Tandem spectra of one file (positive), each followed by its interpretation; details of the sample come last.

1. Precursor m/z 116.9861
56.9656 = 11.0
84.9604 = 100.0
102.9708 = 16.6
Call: Likely inorganic or metal-containing ion. Confidence 0.80.

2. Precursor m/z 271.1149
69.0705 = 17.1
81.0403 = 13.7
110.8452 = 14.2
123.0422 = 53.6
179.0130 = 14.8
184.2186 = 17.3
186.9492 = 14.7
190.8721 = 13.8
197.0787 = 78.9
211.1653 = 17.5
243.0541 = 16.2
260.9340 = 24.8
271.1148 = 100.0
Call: Tentative composition C11H20NaO6+. The call may need more than this one scan. Confidence 0.56.
Annotated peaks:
- 271.1148 C11H20NaO6+ (precursor)
- 197.0787 C8H14NaO4+ loss of C3H6O2
- 123.0422 C5H8NaO2+
- 69.0705 C5H9+

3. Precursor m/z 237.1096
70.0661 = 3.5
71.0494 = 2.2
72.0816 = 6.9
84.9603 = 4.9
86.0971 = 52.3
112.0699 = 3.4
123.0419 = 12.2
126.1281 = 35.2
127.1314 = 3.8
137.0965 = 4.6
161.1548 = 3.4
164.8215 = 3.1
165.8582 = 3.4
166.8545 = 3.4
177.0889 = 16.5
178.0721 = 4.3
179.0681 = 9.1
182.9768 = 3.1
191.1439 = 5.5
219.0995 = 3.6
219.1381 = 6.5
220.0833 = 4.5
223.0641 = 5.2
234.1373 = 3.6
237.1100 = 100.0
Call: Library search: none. Formula: undetermined. Mass differences fit C2H4O2 to 177.0889. By mass alone: 137.0965 C9H13O+.

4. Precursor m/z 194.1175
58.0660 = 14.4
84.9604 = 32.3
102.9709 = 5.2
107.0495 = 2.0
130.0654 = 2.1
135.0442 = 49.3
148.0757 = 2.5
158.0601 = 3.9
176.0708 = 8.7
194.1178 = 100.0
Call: Tentatively (4-carboxyphenyl)methyl-trimethylazanium, C[N+](C)(C)Cc1ccc(C(=O)O)cc1 (C11H16NO2, [M]+). Confidence 0.52.
Annotated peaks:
- 194.1178 C11H16NO2+ (precursor)
- 148.0757 C9H10NO+ loss of C2H6O
- 135.0442 C8H7O2+ loss of C3H9N
- 130.0654 C9H8N+ loss of C2H8O2
- 58.0660 C3H8N+
Ranked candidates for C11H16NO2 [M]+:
- (4-carboxyphenyl)methyl-trimethylazanium, C[N+](C)(C)Cc1ccc(C(=O)O)cc1 52%
- (3-carboxyphenyl)methyl-trimethylazanium, C[N+](C)(C)Cc1cccc(C(=O)O)c1 5%
- other 43%

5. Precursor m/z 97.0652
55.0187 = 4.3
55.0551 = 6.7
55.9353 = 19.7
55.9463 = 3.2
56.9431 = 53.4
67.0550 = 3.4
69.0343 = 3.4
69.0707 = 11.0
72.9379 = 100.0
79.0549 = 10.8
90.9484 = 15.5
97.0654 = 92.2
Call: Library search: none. Formula: undetermined. Mass differences fit H2O to 79.0549, CO to 69.0707. By mass alone: 79.0549 C6H7+.

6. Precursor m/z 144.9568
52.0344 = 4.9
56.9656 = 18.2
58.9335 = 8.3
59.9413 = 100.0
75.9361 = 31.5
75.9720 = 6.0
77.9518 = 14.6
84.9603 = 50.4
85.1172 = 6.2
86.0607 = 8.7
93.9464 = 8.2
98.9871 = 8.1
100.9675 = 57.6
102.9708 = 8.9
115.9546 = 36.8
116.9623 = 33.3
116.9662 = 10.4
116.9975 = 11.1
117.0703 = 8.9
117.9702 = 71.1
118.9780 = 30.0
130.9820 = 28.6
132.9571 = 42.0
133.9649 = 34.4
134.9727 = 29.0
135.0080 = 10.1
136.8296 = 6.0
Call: Likely inorganic or metal-containing ion. Confidence 0.80.

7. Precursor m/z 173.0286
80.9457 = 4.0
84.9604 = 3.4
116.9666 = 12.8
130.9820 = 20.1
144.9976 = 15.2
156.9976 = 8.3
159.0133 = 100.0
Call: Reads as magnesium adduct ion (MgC4H6N4ONa+). Confidence 0.83.

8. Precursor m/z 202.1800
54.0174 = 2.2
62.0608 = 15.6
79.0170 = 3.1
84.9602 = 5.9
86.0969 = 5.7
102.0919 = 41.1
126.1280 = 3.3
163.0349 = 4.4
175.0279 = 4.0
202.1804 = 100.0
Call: Likely 4-Hydroxy-1-(2-hydroxyethyl)-2,2,6,6-tetramethylpiperidine, CC1(C)CC(O)CC(C)(C)N1CCO (C11H23NO2, [M+H]+). Class: Piperidines. Confidence 0.74.
Annotated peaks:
- 202.1804 C11H24NO2+ (precursor)
- 126.1280 C8H16N+ loss of C3H8O2
- 102.0919 C5H12NO+
- 86.0969 C5H12N+
- 62.0608 C2H8NO+
Ranked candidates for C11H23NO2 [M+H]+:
- 4-Hydroxy-1-(2-hydroxyethyl)-2,2,6,6-tetramethylpiperidine, CC1(C)CC(O)CC(C)(C)N1CCO 74%
- 1-(2-hydroxyethyl)-2,2,5,6-tetramethylpiperidin-4-ol, CC1C(O)CC(C)(C)N(CCO)C1C 4%
- 1-(2-hydroxyethyl)-2,2,5,5-tetramethylpiperidin-4-ol, CC1(C)CN(CCO)C(C)(C)CC1O 4%
- other 18%

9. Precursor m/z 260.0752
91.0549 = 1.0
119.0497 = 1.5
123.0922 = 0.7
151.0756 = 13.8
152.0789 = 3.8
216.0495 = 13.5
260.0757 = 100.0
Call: The ion is C9H11N5NaO3+. Another ion of the same compound would help confirm this.

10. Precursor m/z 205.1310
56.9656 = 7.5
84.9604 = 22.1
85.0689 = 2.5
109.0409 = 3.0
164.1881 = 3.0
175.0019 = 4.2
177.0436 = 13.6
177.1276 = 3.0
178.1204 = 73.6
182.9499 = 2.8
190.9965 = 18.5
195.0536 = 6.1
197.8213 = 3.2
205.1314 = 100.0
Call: Tentative composition C10H18N2NaO+. Confidence 0.68.
Annotated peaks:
- 205.1314 C10H18N2NaO+ (precursor)
- 178.1204 C9H17NNaO+ loss of HCN

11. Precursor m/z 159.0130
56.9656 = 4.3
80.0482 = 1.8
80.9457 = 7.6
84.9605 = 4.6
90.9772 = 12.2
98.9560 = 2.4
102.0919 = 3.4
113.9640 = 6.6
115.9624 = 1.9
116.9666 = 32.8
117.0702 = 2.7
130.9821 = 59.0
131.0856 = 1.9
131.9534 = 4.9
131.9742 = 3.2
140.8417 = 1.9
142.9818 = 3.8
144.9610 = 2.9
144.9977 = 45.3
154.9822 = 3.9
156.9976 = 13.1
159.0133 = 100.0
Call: Likely inorganic or metal-containing ion. Confidence 0.80.

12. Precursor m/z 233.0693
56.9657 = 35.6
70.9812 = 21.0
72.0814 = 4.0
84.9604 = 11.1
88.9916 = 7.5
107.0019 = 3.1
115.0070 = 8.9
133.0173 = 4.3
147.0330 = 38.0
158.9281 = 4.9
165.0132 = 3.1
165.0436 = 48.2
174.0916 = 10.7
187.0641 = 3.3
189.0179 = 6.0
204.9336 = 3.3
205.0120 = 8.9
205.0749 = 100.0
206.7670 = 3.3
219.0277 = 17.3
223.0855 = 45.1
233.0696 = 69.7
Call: Reads as calcium adduct ion (CaC8H17O5+). Confidence 0.61.

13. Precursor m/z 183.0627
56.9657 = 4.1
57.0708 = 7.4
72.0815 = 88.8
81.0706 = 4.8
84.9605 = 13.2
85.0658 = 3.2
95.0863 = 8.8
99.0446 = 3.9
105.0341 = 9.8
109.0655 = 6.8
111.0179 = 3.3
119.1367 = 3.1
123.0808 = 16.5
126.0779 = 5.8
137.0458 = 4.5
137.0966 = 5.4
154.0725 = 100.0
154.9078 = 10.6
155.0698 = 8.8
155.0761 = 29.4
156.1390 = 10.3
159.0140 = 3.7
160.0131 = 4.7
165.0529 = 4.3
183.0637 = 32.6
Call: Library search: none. Formula: undetermined.

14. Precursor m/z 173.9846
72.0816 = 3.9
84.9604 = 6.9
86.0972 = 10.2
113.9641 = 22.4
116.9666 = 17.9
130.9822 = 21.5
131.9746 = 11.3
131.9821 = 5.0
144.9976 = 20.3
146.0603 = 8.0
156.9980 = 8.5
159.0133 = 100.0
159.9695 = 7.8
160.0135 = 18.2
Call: Likely inorganic or metal-containing ion. Confidence 0.80.

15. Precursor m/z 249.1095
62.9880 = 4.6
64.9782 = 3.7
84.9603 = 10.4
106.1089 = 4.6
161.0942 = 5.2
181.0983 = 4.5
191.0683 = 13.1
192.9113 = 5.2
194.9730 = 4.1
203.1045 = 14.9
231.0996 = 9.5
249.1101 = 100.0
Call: C12H18NaO4+; most likely C12H18O4 as [M+Na]+. No structure assigned. Confidence 0.72.
Annotated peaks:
- 249.1101 C12H18NaO4+ (precursor)
- 231.0996 C12H16NaO3+ loss of H2O
- 203.1045 C11H16NaO2+ loss of CH2O2
- 191.0683 C9H12NaO3+ loss of C3H6O
- 161.0942 C9H14NaO+ loss of C3H4O3

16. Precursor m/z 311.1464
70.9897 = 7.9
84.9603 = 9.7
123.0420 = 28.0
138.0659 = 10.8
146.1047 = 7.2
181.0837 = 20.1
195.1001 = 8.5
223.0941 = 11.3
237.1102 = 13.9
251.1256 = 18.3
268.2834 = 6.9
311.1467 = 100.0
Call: Tentative composition C14H24NaO6+. Confidence 0.68.
Annotated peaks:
- 311.1467 C14H24NaO6+ (precursor)
- 251.1256 C12H20NaO4+ loss of C2H4O2
- 237.1102 C11H18NaO4+ loss of C3H6O2
- 223.0941 C10H16NaO4+ loss of C4H8O2
- 195.1001 C9H16NaO3+
- 181.0837 C8H14NaO3+
- 123.0420 C5H8NaO2+

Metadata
Instrument: Q Exactive
Preparation in this study: Chemical standards in a 96-well plate, analysed by LC-MS/MS on a Q Exactive, positive mode (p).
Run type: standard
Method: Q Exactive, positive mode, LC-MS/MS
Dataset: MSMS-Chooser - GNPS00006
